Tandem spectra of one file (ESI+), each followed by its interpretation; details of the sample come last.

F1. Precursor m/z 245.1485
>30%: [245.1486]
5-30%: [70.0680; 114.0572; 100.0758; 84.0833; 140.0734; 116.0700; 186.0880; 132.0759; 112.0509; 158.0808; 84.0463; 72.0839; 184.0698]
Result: Fragments with one fitting formula: 116.0700 C5H10NO2+, 100.0758 C5H10NO+. Formula: undetermined. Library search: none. It comes off at 0.3 min.

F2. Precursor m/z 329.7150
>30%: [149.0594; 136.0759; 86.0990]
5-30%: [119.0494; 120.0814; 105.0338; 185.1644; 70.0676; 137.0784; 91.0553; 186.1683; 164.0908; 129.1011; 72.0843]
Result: Fragments with one fitting formula: 120.0814 C8H10N+. Formula: undetermined. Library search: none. It comes off at 2.7 min.

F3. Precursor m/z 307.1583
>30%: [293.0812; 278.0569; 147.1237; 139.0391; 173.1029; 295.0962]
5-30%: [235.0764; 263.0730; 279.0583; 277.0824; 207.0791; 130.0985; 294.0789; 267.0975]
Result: Likely metal adduct ion. Confidence 0.56. It comes off at 2.8 min.

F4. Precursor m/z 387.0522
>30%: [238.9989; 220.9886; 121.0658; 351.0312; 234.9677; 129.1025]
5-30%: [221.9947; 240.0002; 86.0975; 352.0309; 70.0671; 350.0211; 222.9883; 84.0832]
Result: Mass differences fit 2 H2O to 351.0312. Fragments with one fitting formula: 129.1025 C6H13N2O+. Formula: undetermined. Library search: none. It comes off at 3.0 min.

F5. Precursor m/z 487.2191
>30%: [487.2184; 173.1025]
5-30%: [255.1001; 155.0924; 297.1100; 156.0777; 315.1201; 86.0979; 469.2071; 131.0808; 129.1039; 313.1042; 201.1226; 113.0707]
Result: Fragments with one fitting formula: 173.1025 C6H13N4O2+, 155.0924 C6H11N4O+, 131.0808 C5H11N2O2+, 113.0707 C5H9N2O+. Formula: undetermined. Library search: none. It comes off at 3.3 min.

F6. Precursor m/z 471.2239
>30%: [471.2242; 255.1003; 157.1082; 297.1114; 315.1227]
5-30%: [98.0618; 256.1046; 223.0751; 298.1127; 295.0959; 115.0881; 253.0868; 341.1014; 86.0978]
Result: Fragments with one fitting formula: 157.1082 C6H13N4O+. Formula: undetermined. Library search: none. It comes off at 3.3 min.

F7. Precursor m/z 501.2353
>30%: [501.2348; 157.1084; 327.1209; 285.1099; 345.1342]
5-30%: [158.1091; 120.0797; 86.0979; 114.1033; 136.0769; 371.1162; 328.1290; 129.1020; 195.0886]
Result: Fragments with one fitting formula: 157.1084 C6H13N4O+. Formula: undetermined. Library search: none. It comes off at 3.5 min.

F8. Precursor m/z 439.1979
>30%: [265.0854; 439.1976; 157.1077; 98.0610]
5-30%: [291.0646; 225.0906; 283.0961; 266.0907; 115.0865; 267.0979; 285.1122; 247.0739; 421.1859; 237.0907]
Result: Tentatively NC(N)=NCCCCNC(=O)C1c2cc(C=CC(=O)O)ccc2OC1c1ccc(O)cc1 or a related isomer (C23H26N4O5, [M+H]+). Confidence 0.51. It comes off at 3.5 min.
Annotated peaks: 115.0865 C5H11N2O+ | 157.1077 C6H13N4O+ | 225.0906 C15H13O2+ | 237.0907 C16H13O2+ | 247.0739 C15H9N3O+• | 265.0854 C17H13O3+ | 267.0979 C12H15N2O5+ | 283.0961 C17H15O4+ | 285.1122 C17H17O4+ | 291.0646 C18H11O4+ | 421.1859 C23H25N4O4+ | 439.1976 C23H27N4O5+ precursor
Possible structures for C23H26N4O5 [M+H]+ (probability): NC(N)=NCCCCNC(=O)C1c2cc(C=CC(=O)O)ccc2OC1c1ccc(O)cc1, p=0.38 | NC(N)=NCCCCNC(=O)C=Cc1ccc2c(c1)C(C(=O)O)C(c1ccc(O)cc1)O2, p=0.07 | N=C(N)NCCCCNC(=O)C1C(=Cc2ccc(O)cc2)C(=O)OC1c1ccc(O)cc1 (in silico), p=0.03 | none of these, p=0.52

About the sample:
Species: Homo sapiens
Instrument: maXis
Preparation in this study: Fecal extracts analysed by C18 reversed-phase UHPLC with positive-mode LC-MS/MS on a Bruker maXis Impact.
Time: baseline
Method: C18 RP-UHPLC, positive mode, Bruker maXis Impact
Treatment: baseline before ketone supplementation
Material: feces
Title: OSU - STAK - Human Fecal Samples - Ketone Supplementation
Keywords: fecal, ketone, human
